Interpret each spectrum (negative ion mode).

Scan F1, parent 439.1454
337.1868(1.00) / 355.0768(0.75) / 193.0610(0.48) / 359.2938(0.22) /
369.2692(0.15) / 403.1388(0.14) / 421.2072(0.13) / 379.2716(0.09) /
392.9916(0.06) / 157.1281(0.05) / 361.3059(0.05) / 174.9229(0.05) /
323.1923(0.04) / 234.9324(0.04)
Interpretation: Tentative composition C17H27O13-. This ion alone may not settle the call. Much of the strong signal is not assigned to this ion. Eluted at 1582 s. Collision energy 35.

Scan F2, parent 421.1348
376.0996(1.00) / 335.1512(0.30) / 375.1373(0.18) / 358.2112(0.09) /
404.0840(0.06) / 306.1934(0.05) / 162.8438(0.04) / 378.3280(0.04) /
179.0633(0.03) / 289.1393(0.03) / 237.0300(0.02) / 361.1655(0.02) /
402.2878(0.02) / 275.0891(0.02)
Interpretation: Composition C17H25O12-; not identified further. A better scan would help confirm this. Eluted at 1583 s. Collision energy 35.
Peak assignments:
- m/z 376.0996 C15H20O11-•

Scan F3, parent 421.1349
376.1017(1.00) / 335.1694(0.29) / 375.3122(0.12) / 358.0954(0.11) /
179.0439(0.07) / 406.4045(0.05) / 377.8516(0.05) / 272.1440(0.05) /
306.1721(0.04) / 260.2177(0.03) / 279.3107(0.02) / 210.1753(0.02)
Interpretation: Composition C17H25O12-; not identified further. A better scan would help confirm this. Eluted at 1585 s. Collision energy 35.
Peak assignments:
- m/z 376.1017 C15H20O11-•

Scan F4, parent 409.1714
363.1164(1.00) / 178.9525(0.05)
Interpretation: Tentative composition C17H29O11-. A better scan would help confirm this. Much of the strong signal is not assigned to this ion. Eluted at 1591 s. Collision energy 35.

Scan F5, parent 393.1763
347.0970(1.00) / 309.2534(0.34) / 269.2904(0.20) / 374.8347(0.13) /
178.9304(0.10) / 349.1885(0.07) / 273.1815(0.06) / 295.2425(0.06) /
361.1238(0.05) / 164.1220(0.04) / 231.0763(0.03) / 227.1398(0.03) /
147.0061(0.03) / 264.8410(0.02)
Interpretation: Tentative composition C17H29O10-. A better scan would help confirm this. Much of the strong signal is not assigned to this ion. Eluted at 1591 s. Collision energy 35.

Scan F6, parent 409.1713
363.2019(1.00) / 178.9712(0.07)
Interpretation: Tentative composition C17H29O11-. A better scan would help confirm this. Much of the strong signal is not assigned to this ion. Eluted at 1593 s. Collision energy 35.

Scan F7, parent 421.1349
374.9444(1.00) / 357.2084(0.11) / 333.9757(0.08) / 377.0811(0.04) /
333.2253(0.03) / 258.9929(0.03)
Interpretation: Composition C17H25O12-; not identified further. A better scan would help confirm this. Much of the strong signal is not assigned to this ion. Eluted at 1593 s. Collision energy 35.

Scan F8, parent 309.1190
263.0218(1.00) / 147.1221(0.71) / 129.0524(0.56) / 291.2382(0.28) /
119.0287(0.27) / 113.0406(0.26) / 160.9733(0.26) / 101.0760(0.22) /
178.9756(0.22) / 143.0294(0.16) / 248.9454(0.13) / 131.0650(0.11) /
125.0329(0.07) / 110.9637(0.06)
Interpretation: Composition C12H21O9-; not identified further. A better scan would help confirm this. Much of the strong signal is not assigned to this ion. Eluted at 1594 s. Collision energy 35.

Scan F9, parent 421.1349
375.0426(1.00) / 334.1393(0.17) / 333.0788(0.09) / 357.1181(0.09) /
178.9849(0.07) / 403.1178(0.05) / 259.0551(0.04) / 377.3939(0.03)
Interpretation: Composition C17H25O12-; not identified further. A better scan would help confirm this. Much of the strong signal is not assigned to this ion. Eluted at 1595 s. Collision energy 35.

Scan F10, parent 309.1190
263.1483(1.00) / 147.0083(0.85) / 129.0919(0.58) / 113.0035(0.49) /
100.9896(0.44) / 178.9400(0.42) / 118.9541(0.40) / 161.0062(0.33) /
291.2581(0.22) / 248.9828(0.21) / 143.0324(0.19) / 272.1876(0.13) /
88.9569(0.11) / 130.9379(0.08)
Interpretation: Composition C12H21O9-; not identified further. A better scan would help confirm this. Much of the strong signal is not assigned to this ion. Eluted at 1596 s. Collision energy 35.

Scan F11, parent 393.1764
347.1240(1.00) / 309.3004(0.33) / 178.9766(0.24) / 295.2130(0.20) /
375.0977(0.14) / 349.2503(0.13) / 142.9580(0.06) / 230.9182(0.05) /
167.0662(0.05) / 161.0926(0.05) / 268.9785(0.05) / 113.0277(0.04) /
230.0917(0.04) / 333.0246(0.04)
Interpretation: Tentative composition C17H29O10-. A better scan would help confirm this. Much of the strong signal is not assigned to this ion. Eluted at 1596 s. Collision energy 35.

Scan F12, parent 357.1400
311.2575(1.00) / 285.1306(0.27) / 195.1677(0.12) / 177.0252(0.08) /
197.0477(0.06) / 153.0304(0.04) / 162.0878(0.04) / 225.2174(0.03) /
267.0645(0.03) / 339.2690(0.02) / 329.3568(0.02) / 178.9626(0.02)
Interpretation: Tentative composition C13H25O11-. This ion alone may not settle the call. Much of the strong signal is not assigned to this ion. Eluted at 1599 s. Collision energy 35.

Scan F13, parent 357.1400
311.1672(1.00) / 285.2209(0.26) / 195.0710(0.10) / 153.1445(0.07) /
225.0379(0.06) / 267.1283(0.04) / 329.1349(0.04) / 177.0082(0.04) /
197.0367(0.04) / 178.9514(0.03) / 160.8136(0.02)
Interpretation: Tentative composition C13H25O11-. This ion alone may not settle the call. Much of the strong signal is not assigned to this ion. Eluted at 1604 s. Collision energy 35.

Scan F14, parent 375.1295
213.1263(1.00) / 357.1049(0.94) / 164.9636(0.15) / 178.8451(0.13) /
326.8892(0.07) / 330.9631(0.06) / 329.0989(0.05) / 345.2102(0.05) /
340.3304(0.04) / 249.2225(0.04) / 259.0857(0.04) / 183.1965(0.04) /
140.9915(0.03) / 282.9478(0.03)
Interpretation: Tentative composition C16H23O10-. This ion alone may not settle the call. Much of the strong signal is not assigned to this ion. Eluted at 1604 s. Collision energy 35.

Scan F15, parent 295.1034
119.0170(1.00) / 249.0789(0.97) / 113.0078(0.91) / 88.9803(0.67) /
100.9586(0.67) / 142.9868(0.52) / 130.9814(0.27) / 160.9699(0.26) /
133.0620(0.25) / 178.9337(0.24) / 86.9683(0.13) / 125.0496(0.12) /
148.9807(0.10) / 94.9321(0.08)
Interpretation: Composition C11H19O9-; not identified further. A better scan would help confirm this. Much of the strong signal is not assigned to this ion. Eluted at 1607 s. Collision energy 35.

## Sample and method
Listed for the study as a whole: Petroselinum crispum, blank sample
Instrument: LTQ-FT (Thermo Fisher Scientific)
Sample: cultivar: Paramount; organism: Petroselinum crispum; tissue: shoot
Project: LC-MS analysis of parsley
